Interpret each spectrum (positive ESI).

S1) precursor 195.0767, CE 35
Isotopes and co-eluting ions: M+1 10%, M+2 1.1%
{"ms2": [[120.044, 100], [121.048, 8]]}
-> 4-Aminohippuric acid, Nc1ccc(C(=O)NCC(=O)O)cc1; C9H10N2O3, [M+H]+. No standard was run. (p = 0.94). Retention 177 s.
Structure candidates for C9H10N2O3 [M+H]+, most likely first: 4-Aminohippuric acid, Nc1ccc(C(=O)NCC(=O)O)cc1, p=0.94 | none of these, p=0.06
Peak assignments: 120.044 = C7H6NO+ (*C(=O)c1ccc(N)cc1)

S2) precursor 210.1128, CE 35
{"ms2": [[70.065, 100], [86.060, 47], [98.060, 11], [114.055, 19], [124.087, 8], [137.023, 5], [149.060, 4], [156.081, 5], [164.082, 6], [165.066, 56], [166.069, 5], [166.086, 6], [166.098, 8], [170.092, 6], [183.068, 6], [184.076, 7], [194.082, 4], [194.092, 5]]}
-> Tentative composition C11H16NO3+. (p = 0.88) The spectrum may be mixed. Retention 173 s.
Peak assignments: 70.065 = C4H8N+ | 86.060 = C4H8NO+ | 98.060 = C5H8NO+ | 114.055 = C5H8NO2+ (loss of C6H8O) | 137.023 = C7H5O3+ (loss of C4H11N) | 149.060 = C9H9O2+ (loss of C2H7NO) | 156.081 = C11H10N+ (loss of 3 H2O) | 166.086 = C9H12NO2+ (loss of C2H4O)

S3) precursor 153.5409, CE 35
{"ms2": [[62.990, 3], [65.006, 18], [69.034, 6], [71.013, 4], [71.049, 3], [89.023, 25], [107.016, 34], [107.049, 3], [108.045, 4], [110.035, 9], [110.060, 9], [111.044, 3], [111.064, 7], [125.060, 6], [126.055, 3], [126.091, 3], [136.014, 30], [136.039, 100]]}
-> No formula scored well. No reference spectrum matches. Retention 154 s.

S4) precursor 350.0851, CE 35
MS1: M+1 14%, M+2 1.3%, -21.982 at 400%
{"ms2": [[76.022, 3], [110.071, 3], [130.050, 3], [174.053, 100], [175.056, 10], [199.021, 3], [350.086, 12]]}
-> Likely Acetaminophen glucuronide, CC(=O)Nc1ccc(OC2OC(C(=O)O)C(O)C(O)C2O)cc1 or a close isomer (C14H17NO8, [M+Na]+). Class: Organooxygen compounds. (p = 0.89). Retention 145 s.
Structure candidates for C14H17NO8 [M+Na]+, most likely first: Acetaminophen glucuronide, CC(=O)Nc1ccc(OC2OC(C(=O)O)C(O)C(O)C2O)cc1, p=0.89 | none of these, p=0.11
Peak assignments: 174.053 = C8H9NNaO2+ | 350.086 = precursor

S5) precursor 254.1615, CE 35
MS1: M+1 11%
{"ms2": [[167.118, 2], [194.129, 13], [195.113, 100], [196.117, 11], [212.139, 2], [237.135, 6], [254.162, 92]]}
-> [M+H]+ of C11H19N5O2; a weak lead is Verpacamide A, NC(N)=NCCCC1NC(=O)C2CCCN2C1=O or something close to it. Class: Carboxylic acids and derivatives. (p = 0.59). Retention 147 s.
Structure candidates for C11H19N5O2 [M+H]+, most likely first: Verpacamide A, NC(N)=NCCCC1NC(=O)C2CCCN2C1=O, p=0.59 | none of these, p=0.41
Peak assignments: 194.129 = C10H16N3O+ (loss of CH4N2O) | 195.113 = C10H15N2O2+ (loss of CH5N3) | 237.135 = C11H17N4O2+ (loss of NH3) | 254.162 = precursor

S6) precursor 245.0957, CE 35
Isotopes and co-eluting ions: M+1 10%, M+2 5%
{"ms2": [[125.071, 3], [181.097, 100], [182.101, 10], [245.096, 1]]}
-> [M+H]+ of C10H16N2O3S; a weak lead is Cyclo(L-Pro-OMet), C[S+]([O-])CCC1NC(=O)C2CCCN2C1=O or something close to it. Class: Carboxylic acids and derivatives. (p = 0.63). Retention 197 s.
Structure candidates for C10H16N2O3S [M+H]+, most likely first: Cyclo(L-Pro-OMet), C[S+]([O-])CCC1NC(=O)C2CCCN2C1=O, p=0.63 | none of these, p=0.37
Peak assignments: 181.097 = C9H13N2O2+ (loss of CH4OS) | 245.096 = precursor

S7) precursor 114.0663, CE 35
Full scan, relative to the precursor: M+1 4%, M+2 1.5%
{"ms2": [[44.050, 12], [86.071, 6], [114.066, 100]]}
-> Likely Creatinine, CN1CC(=O)NC1=N (C4H7N3O, [M+H]+). (p = 0.85). Retention 181 s.
Structure candidates for C4H7N3O [M+H]+, most likely first: Creatinine, CN1CC(=O)NC1=N, p=0.85 | none of these, p=0.15
Peak assignments: 44.050 = C2H6N+ (loss of C2H2N2O) | 86.071 = C3H8N3+ (loss of CO) | 114.066 = precursor

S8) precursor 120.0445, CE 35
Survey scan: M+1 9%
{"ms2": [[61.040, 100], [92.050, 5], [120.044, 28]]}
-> Ion formula C7H6NO+; adduct and structure open. May be an in-source fragment. Much of the strong signal is not assigned to this ion. Retention 177 s.

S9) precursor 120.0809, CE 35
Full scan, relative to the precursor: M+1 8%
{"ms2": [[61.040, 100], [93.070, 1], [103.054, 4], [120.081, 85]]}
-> Ion formula C8H10N+; adduct and structure open. May be an in-source fragment. Much of the strong signal is not assigned to this ion. Retention 169 s.

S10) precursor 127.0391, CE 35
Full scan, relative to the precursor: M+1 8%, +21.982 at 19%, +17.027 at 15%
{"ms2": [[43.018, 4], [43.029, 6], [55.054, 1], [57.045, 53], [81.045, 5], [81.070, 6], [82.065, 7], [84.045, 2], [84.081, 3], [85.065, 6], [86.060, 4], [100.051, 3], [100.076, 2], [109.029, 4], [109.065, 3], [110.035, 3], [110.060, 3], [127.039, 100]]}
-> Tentative composition C6H7O3+. Retention 191 s.

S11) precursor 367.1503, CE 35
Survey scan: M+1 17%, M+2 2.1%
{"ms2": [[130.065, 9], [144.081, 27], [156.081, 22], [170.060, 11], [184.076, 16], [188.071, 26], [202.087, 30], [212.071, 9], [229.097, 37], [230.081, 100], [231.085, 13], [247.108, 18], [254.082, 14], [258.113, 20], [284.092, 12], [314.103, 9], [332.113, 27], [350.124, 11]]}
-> Likely 1-beta-D-Glucopyranosyl-L-tryptophan, NC(Cc1cn(C2OC(CO)C(O)C(O)C2O)c2ccccc12)C(=O)O or a close isomer (C17H22N2O7, [M+H]+). (p = 0.75). Retention 178 s.
Structure candidates for C17H22N2O7 [M+H]+, most likely first: Tryptophan 2-C-mannoside, NC(Cc1c(C2OC(CO)C(O)C(O)C2O)[nH]c2ccccc12)C(=O)O, p=0.30 | O=C(O)C1Cc2c([nH]c3ccccc23)C(C(O)C(O)C(O)C(O)CO)N1, p=0.12 | 1-beta-D-Glucopyranosyl-L-tryptophan, NC(Cc1cn(C2OC(CO)C(O)C(O)C2O)c2ccccc12)C(=O)O, p=0.10 | none of these, p=0.48
Peak assignments: 130.065 = C9H8N+ | 144.081 = C10H10N+ | 156.081 = C11H10N+ | 170.060 = C11H8NO+ | 184.076 = C12H10NO+ | 188.071 = C11H10NO2+ | 202.087 = C12H12NO2+ | 229.097 = C13H13N2O2+ | 230.081 = C13H12NO3+ | 247.108 = C13H15N2O3+ | 254.082 = C15H12NO3+ | 258.113 = C15H16NO3+ | 284.092 = C16H14NO4+ (loss of CH9NO3) | 314.103 = C17H16NO5+ (loss of 2 H2O + NH3) | 332.113 = C17H18NO6+ (loss of H2O + NH3) | 350.124 = C17H20NO7+ (loss of NH3)

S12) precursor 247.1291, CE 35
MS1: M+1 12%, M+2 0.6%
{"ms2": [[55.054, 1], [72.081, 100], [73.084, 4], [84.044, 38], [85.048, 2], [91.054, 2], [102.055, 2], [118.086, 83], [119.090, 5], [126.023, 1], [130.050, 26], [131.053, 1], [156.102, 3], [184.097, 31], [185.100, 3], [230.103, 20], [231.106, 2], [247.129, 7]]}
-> Likely gamma-glutamylvaline, CC(C)C(NC(=O)CCC(N)C(=O)O)C(=O)O (C10H18N2O5, [M+H]+). Class: Carboxylic acids and derivatives. (p = 0.71). Retention 155 s.
Structure candidates for C10H18N2O5 [M+H]+, most likely first: gamma-glutamylvaline, CC(C)C(NC(=O)CCC(N)C(=O)O)C(=O)O, p=0.71 | 2-amino-5-[[(1S)-1-carboxybutyl]amino]-5-oxopentanoic acid, CCCC(NC(=O)CCC(N)C(=O)O)C(=O)O, p=0.04 | none of these, p=0.25
Peak assignments: 72.081 = C4H10N+ valine immonium | 84.044 = C4H6NO+ | 118.086 = C5H12NO2+ (*NC(C(=O)O)C(C)C) | 130.050 = C5H8NO3+ (*C(=O)CCC(N)C(=O)O) | 184.097 = C9H14NO3+ (loss of CH5NO2) | 230.103 = C10H16NO5+ (loss of NH3) | 247.129 = precursor

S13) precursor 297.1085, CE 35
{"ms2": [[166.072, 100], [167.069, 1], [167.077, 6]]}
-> Ion formula C13H17N2O6+; adduct and structure open. A better scan would help confirm this. Retention 159 s.

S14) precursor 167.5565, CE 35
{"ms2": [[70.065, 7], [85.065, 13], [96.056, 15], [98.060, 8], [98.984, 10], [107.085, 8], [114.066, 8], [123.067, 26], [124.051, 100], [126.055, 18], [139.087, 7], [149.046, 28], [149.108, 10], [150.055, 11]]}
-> No formula scored well. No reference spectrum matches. Retention 149 s.

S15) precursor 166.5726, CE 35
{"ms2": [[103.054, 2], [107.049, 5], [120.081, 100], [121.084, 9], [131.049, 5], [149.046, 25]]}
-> No formula scored well. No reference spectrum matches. Retention 160 s.

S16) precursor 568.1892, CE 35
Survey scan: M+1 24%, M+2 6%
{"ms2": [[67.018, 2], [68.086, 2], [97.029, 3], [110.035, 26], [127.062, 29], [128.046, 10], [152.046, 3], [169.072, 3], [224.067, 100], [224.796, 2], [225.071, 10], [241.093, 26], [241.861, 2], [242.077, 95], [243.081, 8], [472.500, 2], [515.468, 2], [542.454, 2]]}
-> Small ions: 110.035 C4H4N3O+. Ranked ion formulas (unconfirmed): C23H30N5O12+ 0.42. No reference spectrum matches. Retention 141 s.

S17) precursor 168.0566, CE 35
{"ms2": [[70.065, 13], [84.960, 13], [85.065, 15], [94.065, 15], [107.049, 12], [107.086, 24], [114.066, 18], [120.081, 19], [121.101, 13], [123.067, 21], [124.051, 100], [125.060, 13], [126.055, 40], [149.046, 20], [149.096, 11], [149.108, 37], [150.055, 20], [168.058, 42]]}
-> Small ions: 120.081 C8H10N+, 107.086 C8H11+, 107.049 C7H7O+, 94.065 C6H8N+. Possible markers: 120.081 (phenylalanine immonium). No formula scored well. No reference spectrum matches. Retention 154 s.

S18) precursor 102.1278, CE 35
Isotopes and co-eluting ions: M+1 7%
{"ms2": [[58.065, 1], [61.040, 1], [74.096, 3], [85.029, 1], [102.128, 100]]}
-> Ion C6H16N+, likely [M+H]+ of C6H15N; structure open. Class: Organonitrogen compounds. (p = 0.78). Retention 174 s.
Structure candidates for C6H15N [M+H]+, most likely first: Triethylamine, CCN(CC)CC, p=0.47 | hexylamine, CCCCCCN, p=0.15 | none of these, p=0.38
Peak assignments: 58.065 = C3H8N+ (loss of C3H8) | 74.096 = C4H12N+ (loss of C2H4) | 102.128 = precursor

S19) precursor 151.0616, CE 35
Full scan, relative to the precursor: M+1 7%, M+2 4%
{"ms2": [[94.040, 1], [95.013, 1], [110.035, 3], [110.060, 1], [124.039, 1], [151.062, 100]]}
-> Tentative composition C6H7N4O+. (p = 0.56). Retention 185 s.
Peak assignments: 94.040 = C4H4N3+ (loss of C2H3NO) | 110.035 = C4H4N3O+ (loss of C2H3N) | 151.062 = precursor

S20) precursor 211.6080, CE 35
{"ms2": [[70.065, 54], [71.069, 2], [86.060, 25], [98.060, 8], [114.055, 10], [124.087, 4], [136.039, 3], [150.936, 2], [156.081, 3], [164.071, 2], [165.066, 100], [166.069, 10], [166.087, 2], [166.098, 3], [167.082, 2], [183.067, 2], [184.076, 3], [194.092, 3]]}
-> No formula scored well. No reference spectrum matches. Retention 175 s.

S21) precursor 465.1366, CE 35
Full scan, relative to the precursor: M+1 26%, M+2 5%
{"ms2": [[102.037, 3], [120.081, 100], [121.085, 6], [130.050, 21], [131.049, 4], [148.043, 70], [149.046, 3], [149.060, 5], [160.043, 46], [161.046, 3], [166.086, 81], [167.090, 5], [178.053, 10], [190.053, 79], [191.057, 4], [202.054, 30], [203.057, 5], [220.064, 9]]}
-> Small ions: 166.086 C9H12NO2+, 130.050 C5H8NO3+, 120.081 C8H10N+. Possible markers: 120.081 (phenylalanine immonium). Ranked ion formulas (unconfirmed): C21H26ClN4O4S+ 0.13. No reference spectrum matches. Retention 167 s.

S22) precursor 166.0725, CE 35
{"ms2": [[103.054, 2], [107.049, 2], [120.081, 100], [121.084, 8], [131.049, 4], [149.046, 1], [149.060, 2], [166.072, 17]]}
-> Tentative composition C6H8N5O+. Much of the strong signal is not assigned to this ion. The spectrum may be mixed. Retention 164 s.

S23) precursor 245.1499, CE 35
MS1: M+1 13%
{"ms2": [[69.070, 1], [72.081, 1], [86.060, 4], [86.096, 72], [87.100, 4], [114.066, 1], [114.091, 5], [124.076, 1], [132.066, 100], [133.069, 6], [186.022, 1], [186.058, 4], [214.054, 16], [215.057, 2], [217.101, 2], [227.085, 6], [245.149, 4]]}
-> [M+H]+ of C11H20N2O4; a weak lead is CC(C)CC(N)C(=O)N1CC(O)CC1C(=O)O or something close to it. Class: Carboxylic acids and derivatives. (p = 0.69). Retention 148 s.
Structure candidates for C11H20N2O4 [M+H]+, most likely first: CC(C)CC(N)C(=O)N1CC(O)CC1C(=O)O, p=0.69 | isoleucyl-hydroxyproline, CCC(C)C(N)C(=O)N1CC(O)CC1C(=O)O, p=0.13 | none of these, p=0.18
Peak assignments: 86.060 = C4H8NO+ | 86.096 = C5H12N+ | 114.091 = C6H12NO+ | 132.066 = C5H10NO3+ | 245.149 = precursor

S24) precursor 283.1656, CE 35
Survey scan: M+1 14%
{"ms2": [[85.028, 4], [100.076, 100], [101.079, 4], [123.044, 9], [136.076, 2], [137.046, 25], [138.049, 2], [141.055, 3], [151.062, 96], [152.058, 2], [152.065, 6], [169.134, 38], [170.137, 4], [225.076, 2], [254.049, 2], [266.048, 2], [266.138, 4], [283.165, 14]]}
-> Ion formula C14H23N2O4+; adduct and structure open. A better scan would help confirm this. (p = 0.95). Retention 194 s.
Peak assignments: 100.076 = C5H10NO+ | 123.044 = C7H7O2+ | 169.134 = C9H17N2O+ | 266.138 = C14H20NO4+ (loss of NH3) | 283.165 = precursor

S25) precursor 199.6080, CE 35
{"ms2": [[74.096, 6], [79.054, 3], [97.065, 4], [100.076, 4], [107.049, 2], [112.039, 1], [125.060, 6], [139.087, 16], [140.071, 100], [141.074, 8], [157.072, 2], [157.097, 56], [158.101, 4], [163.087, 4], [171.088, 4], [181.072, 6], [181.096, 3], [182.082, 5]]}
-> No formula scored well. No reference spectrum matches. Retention 187 s.

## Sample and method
Acquired on: Thermo Orbitrap Exploris 480
Study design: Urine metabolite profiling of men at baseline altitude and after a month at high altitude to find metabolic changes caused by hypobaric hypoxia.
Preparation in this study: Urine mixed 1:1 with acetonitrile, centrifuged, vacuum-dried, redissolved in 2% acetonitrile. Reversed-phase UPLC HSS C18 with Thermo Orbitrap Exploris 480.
Run type: pooled QC
Run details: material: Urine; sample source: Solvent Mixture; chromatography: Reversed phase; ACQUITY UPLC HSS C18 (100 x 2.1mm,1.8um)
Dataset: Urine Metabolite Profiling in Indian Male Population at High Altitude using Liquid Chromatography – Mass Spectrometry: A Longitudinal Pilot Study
